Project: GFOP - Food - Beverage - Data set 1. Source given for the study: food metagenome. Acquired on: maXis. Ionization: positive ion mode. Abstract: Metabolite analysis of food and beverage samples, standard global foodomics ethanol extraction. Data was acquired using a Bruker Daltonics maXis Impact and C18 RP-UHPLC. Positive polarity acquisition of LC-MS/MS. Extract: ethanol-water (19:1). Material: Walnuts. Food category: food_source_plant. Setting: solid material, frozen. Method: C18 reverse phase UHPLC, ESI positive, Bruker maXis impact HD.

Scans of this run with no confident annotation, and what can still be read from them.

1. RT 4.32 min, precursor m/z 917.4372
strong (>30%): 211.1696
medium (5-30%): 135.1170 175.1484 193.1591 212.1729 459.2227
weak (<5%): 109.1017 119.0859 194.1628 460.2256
Ion C44H69O20+, likely [2M+H]+ of C22H34O10; structure open. Another ion of the same compound would help confirm this.

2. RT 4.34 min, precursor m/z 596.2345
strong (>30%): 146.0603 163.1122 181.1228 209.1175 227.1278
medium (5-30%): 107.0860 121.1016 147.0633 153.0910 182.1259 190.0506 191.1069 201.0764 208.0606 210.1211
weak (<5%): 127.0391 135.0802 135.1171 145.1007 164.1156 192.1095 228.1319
Low-mass fragments fit 121.1016 C9H13+, 107.0860 C8H11+. No confident formula. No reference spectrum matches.

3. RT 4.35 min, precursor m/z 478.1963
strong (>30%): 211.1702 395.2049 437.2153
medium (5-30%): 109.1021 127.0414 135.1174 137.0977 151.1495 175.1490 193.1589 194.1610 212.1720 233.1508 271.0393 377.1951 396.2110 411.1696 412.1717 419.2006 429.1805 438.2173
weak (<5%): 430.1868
Low-mass fragments fit 135.1174 C10H15+, 109.1021 C8H13+. No confident formula. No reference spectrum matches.

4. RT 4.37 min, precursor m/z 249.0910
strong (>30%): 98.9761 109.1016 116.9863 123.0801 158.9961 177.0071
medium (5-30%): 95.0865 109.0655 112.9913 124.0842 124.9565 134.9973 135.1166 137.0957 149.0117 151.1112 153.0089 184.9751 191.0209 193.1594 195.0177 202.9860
Low-mass fragments fit 109.1016 C8H13+, 109.0655 C7H9O+, 95.0865 C7H11+. No confident formula. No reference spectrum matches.

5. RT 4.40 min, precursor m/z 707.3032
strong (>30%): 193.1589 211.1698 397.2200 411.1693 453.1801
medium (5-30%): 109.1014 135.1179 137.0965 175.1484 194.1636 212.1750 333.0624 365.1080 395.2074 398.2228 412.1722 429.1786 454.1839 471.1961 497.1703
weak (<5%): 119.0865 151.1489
Low-mass fragments fit 137.0965 C9H13O+, 135.1179 C10H15+, 109.1014 C8H13+. Formula candidates: C34H47N2O14+, score 0.13. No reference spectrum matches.

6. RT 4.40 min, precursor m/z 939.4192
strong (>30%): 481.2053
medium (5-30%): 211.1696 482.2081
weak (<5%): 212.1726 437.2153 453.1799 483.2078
Best ion formula, uncertain: C44H68NaO20+. Another ion of the same compound would help confirm this.

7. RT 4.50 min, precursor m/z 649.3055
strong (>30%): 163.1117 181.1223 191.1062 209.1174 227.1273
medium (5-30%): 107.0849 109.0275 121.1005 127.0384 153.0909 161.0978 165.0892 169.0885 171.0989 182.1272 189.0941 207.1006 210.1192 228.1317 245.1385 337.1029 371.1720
No confident formula. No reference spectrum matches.

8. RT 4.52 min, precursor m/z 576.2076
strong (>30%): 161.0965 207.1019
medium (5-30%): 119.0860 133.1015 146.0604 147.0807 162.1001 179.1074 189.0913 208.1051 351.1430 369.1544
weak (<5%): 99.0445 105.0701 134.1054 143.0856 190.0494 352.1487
Peaks explained: 207.1019 C12H15O3+, 161.0965 C11H13O+. Best ion formula, uncertain: C28H34NO12+.
Chance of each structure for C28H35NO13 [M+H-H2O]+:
0.30 CC(=CC=CCC(C)C(O)CC(=O)O)C(=O)OCC1OC(OC2(C(=O)O)CC(=O)Nc3ccccc32)C(O)C(O)C1O
0.70 none of these

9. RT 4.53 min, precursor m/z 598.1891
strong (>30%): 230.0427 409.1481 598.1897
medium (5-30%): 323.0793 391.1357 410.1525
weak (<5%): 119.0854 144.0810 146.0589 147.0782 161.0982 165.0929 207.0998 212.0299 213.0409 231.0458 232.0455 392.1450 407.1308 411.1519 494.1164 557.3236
Best ion formula, uncertain: C28H33NNaO12+. Another ion of the same compound would help confirm this.

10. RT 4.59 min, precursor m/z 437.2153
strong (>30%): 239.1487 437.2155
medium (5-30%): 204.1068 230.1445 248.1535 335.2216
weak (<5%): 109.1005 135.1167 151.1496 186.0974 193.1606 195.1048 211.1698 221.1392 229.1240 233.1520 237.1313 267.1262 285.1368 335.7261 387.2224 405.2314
Ion C21H34NaO8+, likely [M+Na]+ of C21H34O8; structure open. Another ion of the same compound would help confirm this.

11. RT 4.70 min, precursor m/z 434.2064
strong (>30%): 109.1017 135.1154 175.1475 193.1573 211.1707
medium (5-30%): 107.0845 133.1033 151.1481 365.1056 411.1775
Low-mass fragments fit 151.1481 C11H19+, 109.1017 C8H13+. No confident formula. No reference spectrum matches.

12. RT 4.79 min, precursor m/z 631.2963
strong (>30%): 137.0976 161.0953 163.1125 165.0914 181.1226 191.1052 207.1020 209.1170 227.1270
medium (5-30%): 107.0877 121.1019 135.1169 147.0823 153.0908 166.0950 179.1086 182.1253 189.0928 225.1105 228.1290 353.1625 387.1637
Low-mass fragments fit 163.1125 C11H15O+, 135.1169 C10H15+, 121.1019 C9H13+. No confident formula. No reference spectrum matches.

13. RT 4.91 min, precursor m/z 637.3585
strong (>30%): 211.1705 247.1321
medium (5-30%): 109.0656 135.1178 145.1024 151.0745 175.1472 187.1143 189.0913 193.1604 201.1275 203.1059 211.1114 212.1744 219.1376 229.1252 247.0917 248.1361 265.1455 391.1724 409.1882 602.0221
Low-mass fragments fit 145.1024 C11H13+, 135.1178 C10H15+, 109.0656 C7H9O+. No confident formula. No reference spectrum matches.

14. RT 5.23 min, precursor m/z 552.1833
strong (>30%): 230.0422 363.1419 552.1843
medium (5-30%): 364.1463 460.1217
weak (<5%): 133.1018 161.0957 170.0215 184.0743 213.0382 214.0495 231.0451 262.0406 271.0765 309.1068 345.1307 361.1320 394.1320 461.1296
Low-mass fragments fit 133.1018 C10H13+. Formula candidates: C24H30N3O12+, score 0.36. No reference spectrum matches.

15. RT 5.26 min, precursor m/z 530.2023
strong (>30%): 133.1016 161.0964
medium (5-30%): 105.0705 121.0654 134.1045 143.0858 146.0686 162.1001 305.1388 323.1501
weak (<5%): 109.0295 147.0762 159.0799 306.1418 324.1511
Low-mass fragments fit 143.0858 C11H11+, 133.1016 C10H13+, 105.0705 C8H9+. No confident formula. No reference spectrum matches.

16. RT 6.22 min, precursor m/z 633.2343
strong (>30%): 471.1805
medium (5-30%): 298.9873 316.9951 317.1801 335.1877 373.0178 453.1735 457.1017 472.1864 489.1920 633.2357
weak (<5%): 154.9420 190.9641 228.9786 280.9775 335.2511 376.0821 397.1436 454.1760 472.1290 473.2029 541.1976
Precursor loses C6H10O5 to 471.1805, C6H12O6 to 453.1735. No confident formula. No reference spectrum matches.

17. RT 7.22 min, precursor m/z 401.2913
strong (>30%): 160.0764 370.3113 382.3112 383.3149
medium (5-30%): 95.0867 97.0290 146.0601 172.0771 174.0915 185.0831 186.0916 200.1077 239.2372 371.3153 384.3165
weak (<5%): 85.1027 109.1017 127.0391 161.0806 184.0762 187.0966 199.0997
Precursor loses C6H10O5 to 239.2372. Best ion formula, uncertain: C22H41O6+. This scan alone may not settle the call. Much of the strong signal is not assigned to this ion.

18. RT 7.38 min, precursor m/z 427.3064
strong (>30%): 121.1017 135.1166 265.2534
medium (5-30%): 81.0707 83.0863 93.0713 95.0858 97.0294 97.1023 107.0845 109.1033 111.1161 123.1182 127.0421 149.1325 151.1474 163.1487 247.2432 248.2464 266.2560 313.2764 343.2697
Precursor loses C6H10O5 to 265.2534, C6H12O6 to 247.2432. Peaks explained: 265.2534 C18H33O+, 135.1166 C10H15+. Best ion formula, uncertain: C24H43O6+.

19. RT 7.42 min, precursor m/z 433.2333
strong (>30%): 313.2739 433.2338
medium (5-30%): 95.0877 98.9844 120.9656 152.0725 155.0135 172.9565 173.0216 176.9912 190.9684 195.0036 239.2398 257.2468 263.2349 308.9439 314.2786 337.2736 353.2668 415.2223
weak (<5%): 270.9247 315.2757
Precursor loses H2O to 415.2223, HPO3 to 353.2668. The ion is C19H39NaO7P+.

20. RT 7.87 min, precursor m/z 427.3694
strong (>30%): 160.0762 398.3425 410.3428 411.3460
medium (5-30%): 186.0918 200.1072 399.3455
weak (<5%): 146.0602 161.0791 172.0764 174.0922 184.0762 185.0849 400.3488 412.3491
Precursor loses NH3 to 410.3428. Fragment formulas: 410.3428 C28H44NO+, 398.3425 C27H44NO+. Ion C28H47N2O+, likely [M+H]+ of C28H46N2O; structure open.
Chance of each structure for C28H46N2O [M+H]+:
0.17 CCCCCCCCCCCCCCCCCC1NCCc2c1[nH]c1ccc(O)cc21 (in silico)
0.83 none of these

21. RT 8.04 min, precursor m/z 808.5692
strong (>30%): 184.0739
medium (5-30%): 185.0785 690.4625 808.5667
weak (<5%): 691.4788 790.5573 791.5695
Ion C42H83NO11P+, likely [M+H]+ of C42H82NO11P; structure open.
Chance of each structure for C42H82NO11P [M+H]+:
0.44 CCCCCCCCCCCCCCCC(=O)OCC(COP(=O)([O-])OCC[N+](C)(C)C)OC(=O)CCCCCCCC1OOC(CCCCCCCC)O1
0.56 none of these

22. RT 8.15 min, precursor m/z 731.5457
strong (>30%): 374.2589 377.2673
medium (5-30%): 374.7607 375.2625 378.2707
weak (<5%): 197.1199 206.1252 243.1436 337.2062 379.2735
The ion is C42H76NaO8+. This scan alone may not settle the call.
